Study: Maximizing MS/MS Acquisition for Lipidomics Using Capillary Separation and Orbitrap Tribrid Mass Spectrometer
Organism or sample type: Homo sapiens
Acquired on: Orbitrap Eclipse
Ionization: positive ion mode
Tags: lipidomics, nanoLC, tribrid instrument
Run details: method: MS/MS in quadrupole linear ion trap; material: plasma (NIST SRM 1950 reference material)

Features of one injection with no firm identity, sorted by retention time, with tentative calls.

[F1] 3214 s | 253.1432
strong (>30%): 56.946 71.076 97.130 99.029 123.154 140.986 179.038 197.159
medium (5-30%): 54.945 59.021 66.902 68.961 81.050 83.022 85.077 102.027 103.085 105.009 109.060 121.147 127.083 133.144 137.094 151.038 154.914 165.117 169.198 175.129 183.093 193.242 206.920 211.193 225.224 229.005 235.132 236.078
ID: Losses from the precursor: H2O to 235.132. No confident formula. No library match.

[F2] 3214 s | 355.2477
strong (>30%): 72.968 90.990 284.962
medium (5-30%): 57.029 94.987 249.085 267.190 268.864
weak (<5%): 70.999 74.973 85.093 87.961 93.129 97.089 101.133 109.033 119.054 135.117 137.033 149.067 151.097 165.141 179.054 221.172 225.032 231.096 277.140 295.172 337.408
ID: Ion formula probably C20H35O5+. Another ion of the same compound would help confirm this. Much of the strong signal is not assigned to this ion.

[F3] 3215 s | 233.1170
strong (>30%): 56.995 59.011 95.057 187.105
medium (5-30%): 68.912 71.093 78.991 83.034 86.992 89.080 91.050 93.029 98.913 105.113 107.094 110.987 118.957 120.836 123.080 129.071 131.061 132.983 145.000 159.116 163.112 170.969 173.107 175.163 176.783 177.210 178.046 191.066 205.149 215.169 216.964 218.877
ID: Ion formula probably C14H17O3+. This spectrum alone may not be enough to confirm it. Much of the strong signal is not assigned to this ion.
